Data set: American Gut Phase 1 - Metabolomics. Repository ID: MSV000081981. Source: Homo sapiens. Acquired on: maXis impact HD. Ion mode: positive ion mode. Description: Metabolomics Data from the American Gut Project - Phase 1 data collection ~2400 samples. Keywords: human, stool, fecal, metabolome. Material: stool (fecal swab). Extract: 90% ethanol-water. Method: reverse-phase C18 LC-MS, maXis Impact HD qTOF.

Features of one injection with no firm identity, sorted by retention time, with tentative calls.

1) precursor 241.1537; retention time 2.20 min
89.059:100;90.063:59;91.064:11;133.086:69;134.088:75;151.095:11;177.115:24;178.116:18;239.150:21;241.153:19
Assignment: Ion formula probably C12H21N2O3+. A better scan would help confirm this.

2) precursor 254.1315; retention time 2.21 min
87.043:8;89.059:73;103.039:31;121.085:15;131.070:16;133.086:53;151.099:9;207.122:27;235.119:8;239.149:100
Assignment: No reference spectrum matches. No formula scored well.

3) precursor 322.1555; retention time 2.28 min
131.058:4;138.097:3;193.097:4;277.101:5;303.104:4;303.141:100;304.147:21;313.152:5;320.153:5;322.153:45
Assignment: Ion formula probably C19H20N3O2+.

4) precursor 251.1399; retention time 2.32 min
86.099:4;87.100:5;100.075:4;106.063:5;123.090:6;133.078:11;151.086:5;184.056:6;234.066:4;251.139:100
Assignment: Ion formula probably C13H19N2O3+. A better scan would help confirm this.

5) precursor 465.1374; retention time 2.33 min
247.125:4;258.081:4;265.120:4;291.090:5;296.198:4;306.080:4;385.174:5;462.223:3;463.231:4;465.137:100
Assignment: Ion formula probably C20H26NaO11+. A better scan would help confirm this.

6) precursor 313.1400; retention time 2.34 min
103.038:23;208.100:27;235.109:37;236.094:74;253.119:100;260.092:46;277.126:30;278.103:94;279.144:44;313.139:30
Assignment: Ion formula probably C14H21N2O6+. A better scan would help confirm this. Estimated probability 0.58.
Peak formulas, by exact mass: 103.038: C4H7O3+; 253.119: C12H17N2O4+ (C2H4O2 lost); 260.092: C14H14NO4+ (2 H2O + NH3 lost); 278.103: C14H16NO5+ (H2O + NH3 lost); 313.139: precursor

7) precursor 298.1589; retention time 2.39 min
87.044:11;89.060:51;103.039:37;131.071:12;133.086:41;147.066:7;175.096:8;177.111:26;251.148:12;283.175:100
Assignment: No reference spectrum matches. No formula scored well. By mass alone: 133.086 C6H13O3+, 103.039 C4H7O3+, 89.060 C4H9O2+, 87.044 C4H7O2+. Commonly read as 133.086 (polyethylene glycol unit), 89.060 (polyethylene glycol unit), though other structures fit.

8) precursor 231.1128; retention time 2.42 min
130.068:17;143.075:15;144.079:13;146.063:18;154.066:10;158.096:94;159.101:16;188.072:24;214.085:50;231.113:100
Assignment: [M+H]+ of C13H14N2O2, probably Tetrahydroharman-3-carboxylic acid, CC1NC(C(=O)O)Cc2c1[nH]c1ccccc21. Class: Harmala alkaloids. A better scan would help confirm this. Estimated probability 0.80.
Peak formulas, by exact mass: 158.096: C11H12N+ (C2H3NO2 lost); 214.085: C13H12NO2+ (NH3 lost); 231.113: precursor
Candidates for C13H14N2O2 [M+H]+, with the chance of each: 0.80 Tetrahydroharman-3-carboxylic acid, CC1NC(C(=O)O)Cc2c1[nH]c1ccccc21; 0.20 none of these

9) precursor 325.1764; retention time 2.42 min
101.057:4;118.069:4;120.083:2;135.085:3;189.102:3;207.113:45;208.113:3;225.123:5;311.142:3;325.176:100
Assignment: C16H25N2O5+; most likely C16H24N2O5 as [M+H]+. No structure assigned. Estimated probability 0.78.
Peak formulas, by exact mass: 189.102: C11H13N2O+; 207.113: C11H15N2O2+; 208.113: C15H14N+; 225.123: C11H17N2O3+; 325.176: precursor

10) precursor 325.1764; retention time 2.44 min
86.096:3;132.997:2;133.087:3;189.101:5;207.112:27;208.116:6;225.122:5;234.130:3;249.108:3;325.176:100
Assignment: C16H25N2O5+; most likely C16H24N2O5 as [M+H]+. No structure assigned. A better scan would help confirm this. Estimated probability 0.72.
Peak formulas, by exact mass: 86.096: C5H12N+; 189.101: C11H13N2O+; 207.112: C11H15N2O2+; 325.176: precursor

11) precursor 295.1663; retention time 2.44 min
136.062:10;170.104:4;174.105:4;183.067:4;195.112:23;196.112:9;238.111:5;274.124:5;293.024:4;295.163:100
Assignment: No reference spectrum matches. No formula scored well. By mass alone: 136.062 C5H6N5+. Commonly read as 136.062 (protonated adenine), though other structures fit.

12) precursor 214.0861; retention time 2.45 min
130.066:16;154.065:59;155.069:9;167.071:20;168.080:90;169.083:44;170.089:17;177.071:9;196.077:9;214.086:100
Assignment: C13H12NO2+; most likely C13H11NO2 as [M+H]+. No structure assigned. A better scan would help confirm this. Estimated probability 0.75.
Peak formulas, by exact mass: 154.065: C11H8N+ (C2H4O2 lost); 168.080: C12H10N+ (CH2O2 lost); 214.086: precursor
Candidates for C13H11NO2 [M+H]+, with the chance of each: 0.11 2,3-dihydro-1H-cyclopenta[b]quinoline-9-carboxylic acid, O=C(O)c1c2c(nc3ccccc13)CCC2; 0.89 none of these

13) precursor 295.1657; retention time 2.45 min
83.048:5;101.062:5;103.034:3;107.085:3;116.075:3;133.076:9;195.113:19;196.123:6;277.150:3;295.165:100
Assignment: Composition C15H23N2O4+; not identified further. A better scan would help confirm this.

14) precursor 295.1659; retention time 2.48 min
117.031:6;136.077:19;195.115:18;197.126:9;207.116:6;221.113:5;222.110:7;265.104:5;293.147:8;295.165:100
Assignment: Composition C15H23N2O4+; not identified further. A better scan would help confirm this.

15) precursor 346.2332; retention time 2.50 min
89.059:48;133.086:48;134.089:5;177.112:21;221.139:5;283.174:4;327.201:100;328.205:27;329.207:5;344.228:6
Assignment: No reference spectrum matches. No formula scored well. By mass alone: 133.086 C6H13O3+, 89.059 C4H9O2+. Commonly read as 133.086 (polyethylene glycol unit), 89.059 (polyethylene glycol unit), though other structures fit.
